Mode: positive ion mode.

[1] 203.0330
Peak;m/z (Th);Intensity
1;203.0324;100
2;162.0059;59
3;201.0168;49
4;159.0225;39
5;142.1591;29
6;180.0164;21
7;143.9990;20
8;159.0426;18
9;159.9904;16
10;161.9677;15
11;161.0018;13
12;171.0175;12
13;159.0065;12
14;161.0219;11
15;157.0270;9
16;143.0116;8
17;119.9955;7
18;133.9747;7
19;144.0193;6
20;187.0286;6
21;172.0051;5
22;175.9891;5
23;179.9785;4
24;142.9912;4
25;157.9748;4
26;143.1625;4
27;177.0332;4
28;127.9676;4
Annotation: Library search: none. No formula scored well. Losses from the precursor: C2H2O to 161.0219, CO2 to 159.0426, CH2O2 to 157.0270, C2H4O2 to 143.0116. Elutes at 0.5 min.

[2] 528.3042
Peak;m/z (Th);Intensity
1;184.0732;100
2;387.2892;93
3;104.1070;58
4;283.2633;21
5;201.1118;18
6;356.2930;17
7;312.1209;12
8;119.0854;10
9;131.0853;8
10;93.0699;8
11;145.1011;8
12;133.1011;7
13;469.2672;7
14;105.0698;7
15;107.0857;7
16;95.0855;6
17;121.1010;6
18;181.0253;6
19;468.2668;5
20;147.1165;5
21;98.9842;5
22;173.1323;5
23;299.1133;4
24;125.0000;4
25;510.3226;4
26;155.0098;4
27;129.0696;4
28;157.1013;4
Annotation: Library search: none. No formula scored well. Low-mass fragments fit 145.1011 C11H13+, 133.1011 C10H13+, 131.0853 C10H11+, 121.1010 C9H13+, 119.0854 C9H11+, 107.0857 C8H11+, 105.0698 C8H9+, 104.1070 C5H14NO+, 95.0855 C7H11+, 93.0699 C7H9+. Elutes at 18.0 min.

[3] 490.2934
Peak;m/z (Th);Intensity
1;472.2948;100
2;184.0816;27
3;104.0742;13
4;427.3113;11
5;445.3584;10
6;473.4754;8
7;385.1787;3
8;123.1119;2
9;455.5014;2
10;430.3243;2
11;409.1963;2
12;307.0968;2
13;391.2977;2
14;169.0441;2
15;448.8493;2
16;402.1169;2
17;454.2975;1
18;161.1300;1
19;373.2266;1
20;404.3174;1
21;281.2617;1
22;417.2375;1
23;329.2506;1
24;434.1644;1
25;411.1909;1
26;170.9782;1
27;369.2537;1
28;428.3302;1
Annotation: Composition C24H45NO7P+; not identified further. This scan alone may not settle the call. Some main peaks are unassigned, so the spectrum may be mixed. Elutes at 10.0 min.

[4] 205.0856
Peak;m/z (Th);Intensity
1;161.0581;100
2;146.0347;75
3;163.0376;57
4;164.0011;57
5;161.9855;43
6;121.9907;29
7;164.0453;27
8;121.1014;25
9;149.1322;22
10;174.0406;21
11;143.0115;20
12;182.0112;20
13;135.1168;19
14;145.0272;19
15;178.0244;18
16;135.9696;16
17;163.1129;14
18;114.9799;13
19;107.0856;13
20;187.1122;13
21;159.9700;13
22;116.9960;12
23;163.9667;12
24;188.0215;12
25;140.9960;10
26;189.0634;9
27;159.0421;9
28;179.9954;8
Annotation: Tentative composition C12H13O3+. This spectrum alone may not be enough to confirm it. Elutes at 12.1 min.

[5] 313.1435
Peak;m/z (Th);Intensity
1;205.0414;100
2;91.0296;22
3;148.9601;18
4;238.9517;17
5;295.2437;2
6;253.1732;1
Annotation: Composition C19H21O4+; not identified further. This scan alone may not settle the call. Some main peaks are unassigned, so the spectrum may be mixed. Elutes at 11.6 min.

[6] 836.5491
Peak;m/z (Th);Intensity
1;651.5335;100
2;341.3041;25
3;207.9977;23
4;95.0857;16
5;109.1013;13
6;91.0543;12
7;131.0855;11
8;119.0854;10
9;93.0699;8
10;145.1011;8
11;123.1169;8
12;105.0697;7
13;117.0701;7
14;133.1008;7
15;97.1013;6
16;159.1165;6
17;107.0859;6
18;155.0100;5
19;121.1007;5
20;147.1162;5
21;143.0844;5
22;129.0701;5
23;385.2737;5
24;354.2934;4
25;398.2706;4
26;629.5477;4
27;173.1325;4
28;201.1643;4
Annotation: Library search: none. No formula scored well. Low-mass fragments fit 159.1165 C12H15+, 147.1162 C11H15+, 145.1011 C11H13+, 133.1008 C10H13+, 131.0855 C10H11+, 123.1169 C9H15+, 121.1007 C9H13+, 119.0854 C9H11+, 117.0701 C9H9+, 109.1013 C8H13+, 107.0859 C8H11+, 105.0697 C8H9+, 97.1013 C7H13+, 95.0857 C7H11+, 93.0699 C7H9+, 91.0543 C7H7+. Elutes at 8.9 min.

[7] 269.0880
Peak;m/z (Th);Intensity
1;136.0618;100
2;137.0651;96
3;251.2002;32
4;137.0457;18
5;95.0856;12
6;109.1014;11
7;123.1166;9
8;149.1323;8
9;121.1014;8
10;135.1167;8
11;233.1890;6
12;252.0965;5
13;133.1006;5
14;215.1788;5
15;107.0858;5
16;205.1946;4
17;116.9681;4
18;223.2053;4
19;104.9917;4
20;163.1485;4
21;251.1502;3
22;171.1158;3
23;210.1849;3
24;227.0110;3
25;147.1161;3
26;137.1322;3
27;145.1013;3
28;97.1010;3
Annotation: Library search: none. No formula scored well. Losses from the precursor: C5H8O4 to 137.0457. Low-mass fragments fit 137.0457 C5H5N4O+, 136.0618 C5H6N5+, 133.1006 C10H13+, 121.1014 C9H13+, 95.0856 C7H11+. Elutes at 3.1 min.

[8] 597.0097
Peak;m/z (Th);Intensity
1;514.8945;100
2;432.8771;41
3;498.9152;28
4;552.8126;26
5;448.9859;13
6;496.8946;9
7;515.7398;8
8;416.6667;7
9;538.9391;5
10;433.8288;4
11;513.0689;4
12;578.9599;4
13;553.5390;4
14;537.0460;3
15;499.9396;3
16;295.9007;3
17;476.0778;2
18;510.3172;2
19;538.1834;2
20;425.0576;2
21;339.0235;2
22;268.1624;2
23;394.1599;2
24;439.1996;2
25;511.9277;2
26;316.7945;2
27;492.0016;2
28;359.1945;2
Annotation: Likely inorganic or metal-containing ion. Estimated probability 0.65. Elutes at 3.4 min.

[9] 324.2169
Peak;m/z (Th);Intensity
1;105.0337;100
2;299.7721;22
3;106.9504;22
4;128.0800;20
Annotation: Tentative composition C18H30NO4+. Estimated probability 0.90. Elutes at 12.4 min.
Fragment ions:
  105.0337 C7H5O+

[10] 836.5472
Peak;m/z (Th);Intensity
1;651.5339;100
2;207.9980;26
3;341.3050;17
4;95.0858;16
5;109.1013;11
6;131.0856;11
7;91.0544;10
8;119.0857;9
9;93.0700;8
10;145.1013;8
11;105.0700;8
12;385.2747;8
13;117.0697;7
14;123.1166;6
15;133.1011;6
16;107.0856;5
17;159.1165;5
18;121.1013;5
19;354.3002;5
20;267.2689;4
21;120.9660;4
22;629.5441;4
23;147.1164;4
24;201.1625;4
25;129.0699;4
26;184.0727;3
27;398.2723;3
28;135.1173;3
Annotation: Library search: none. No formula scored well. Low-mass fragments fit 159.1165 C12H15+, 145.1013 C11H13+, 133.1011 C10H13+, 131.0856 C10H11+, 123.1166 C9H15+, 121.1013 C9H13+, 119.0857 C9H11+, 117.0697 C9H9+, 109.1013 C8H13+, 107.0856 C8H11+, 105.0700 C8H9+, 95.0858 C7H11+, 93.0700 C7H9+, 91.0544 C7H7+. Elutes at 15.4 min.

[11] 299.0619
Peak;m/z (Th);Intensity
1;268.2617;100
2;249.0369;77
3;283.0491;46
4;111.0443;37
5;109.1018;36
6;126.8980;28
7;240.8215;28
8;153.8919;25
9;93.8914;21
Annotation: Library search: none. No formula scored well. Elutes at 15.1 min.

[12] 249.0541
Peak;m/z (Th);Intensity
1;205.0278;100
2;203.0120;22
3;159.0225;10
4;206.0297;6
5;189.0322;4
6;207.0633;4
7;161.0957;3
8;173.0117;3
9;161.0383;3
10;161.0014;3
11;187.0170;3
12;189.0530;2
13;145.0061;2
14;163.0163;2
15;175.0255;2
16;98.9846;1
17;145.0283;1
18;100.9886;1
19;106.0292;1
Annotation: Tentative composition C6H16O8P+. What was isolated is the M+2 isotope of that ion. Elutes at 2.6 min.

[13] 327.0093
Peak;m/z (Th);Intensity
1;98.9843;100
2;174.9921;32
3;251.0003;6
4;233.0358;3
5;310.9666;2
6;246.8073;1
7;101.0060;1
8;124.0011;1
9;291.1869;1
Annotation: Tentative composition C9H19Cl3O4P+. Estimated probability 0.80. Elutes at 2.1 min.
Possible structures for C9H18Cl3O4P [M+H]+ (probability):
  Tris(2-chloropropyl) phosphate, CC(Cl)COP(=O)(OCC(C)Cl)OCC(C)Cl 22%
  Tris(1-chloro-2-propyl)phosphate, CC(CCl)OP(=O)(OC(C)CCl)OC(C)CCl 17%
  bis(1-chloropropan-2-yl) 2-chloropropyl phosphate, CC(Cl)COP(=O)(OC(C)CCl)OC(C)CCl 6%
  1-chloropropan-2-yl bis(2-chloropropyl) phosphate, CC(Cl)COP(=O)(OCC(C)Cl)OC(C)CCl 4%
  Tris(3-chloropropyl) phosphate, O=P(OCCCCl)(OCCCCl)OCCCCl 4%
  other 47%

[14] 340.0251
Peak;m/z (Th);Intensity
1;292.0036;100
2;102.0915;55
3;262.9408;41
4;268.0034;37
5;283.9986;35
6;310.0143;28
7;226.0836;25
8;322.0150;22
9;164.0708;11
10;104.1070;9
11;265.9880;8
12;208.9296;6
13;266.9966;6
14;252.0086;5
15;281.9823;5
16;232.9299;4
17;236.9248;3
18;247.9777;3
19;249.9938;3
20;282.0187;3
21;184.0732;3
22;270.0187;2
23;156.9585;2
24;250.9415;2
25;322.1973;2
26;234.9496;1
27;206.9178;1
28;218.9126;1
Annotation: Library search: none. No formula scored well. Losses from the precursor: H2O to 322.0150, CH2O to 310.0143. Low-mass fragments fit 104.1070 C5H14NO+, 102.0915 C5H12NO+. Elutes at 2.7 min.

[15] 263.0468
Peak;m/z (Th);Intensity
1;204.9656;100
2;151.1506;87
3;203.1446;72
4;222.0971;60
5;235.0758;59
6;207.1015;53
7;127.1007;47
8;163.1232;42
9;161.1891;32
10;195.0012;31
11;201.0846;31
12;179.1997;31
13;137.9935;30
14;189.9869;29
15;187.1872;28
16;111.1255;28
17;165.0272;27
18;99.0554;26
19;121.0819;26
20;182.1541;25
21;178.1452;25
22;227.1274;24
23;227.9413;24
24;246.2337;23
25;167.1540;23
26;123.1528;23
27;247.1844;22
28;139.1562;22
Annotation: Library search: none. No formula scored well. Low-mass fragments fit 99.0554 C4H7N2O+. Elutes at 12.7 min.

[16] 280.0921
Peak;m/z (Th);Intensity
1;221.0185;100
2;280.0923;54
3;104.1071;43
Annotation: Likely Glycero-3-phosphocholine, C[N+](C)(C)CCOP(=O)([O-])OCC(O)CO (C8H20NO6P, [M+Na]+). Estimated probability 0.78. Elutes at 3.4 min.
Possible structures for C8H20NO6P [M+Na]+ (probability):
  Glycero-3-phosphocholine, C[N+](C)(C)CCOP(=O)([O-])OCC(O)CO 78%
  other 22%
Fragment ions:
  280.0923 C8H20NNaO6P+ precursor
  221.0185 C5H11NaO6P+ (*CCOP(=O)([O-])OCC(O)CO)
  104.1071 C5H14NO+ choline

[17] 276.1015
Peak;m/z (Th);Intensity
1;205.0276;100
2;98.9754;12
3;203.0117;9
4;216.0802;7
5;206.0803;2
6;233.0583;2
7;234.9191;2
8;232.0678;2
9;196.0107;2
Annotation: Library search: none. Ranked ion formulas (unconfirmed): C18H14NO2+, score 0.83; C10H18N3O4S+, score 0.12. The first would be C18H13NO2 as [M+H]+. Elutes at 1.5 min.

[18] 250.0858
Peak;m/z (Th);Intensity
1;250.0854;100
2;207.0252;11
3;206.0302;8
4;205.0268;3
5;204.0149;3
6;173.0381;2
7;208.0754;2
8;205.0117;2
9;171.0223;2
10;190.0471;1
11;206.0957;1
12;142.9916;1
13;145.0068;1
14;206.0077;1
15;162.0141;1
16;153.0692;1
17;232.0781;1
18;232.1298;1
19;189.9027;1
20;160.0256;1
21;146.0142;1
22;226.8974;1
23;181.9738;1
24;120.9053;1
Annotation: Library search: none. No formula scored well. Losses from the precursor: C2H2O to 208.0754, CO2 to 206.0957. Elutes at 1.8 min.

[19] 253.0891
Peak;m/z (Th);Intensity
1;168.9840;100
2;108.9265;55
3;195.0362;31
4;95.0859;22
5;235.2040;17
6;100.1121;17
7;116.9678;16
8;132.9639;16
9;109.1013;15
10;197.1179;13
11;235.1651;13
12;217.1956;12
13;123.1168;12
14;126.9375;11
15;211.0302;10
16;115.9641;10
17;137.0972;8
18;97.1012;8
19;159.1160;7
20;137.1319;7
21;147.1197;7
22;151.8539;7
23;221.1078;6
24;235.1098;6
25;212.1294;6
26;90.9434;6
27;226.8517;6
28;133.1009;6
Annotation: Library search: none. No formula scored well. Low-mass fragments fit 133.1009 C10H13+, 123.1168 C9H15+, 109.1013 C8H13+, 97.1012 C7H13+, 95.0859 C7H11+. Elutes at 8.7 min.

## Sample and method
Organism or sample type: Mus musculus
Acquired on: LTQ Orbitrap Velos Pro
Sample: material: lung; method: lipidomics LC-MS/MS positive mode, LTQ Orbitrap Velos Pro; time: 2 days
Project: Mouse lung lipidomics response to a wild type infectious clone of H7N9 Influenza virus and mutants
Tags: omics, lipidomics, H7N9
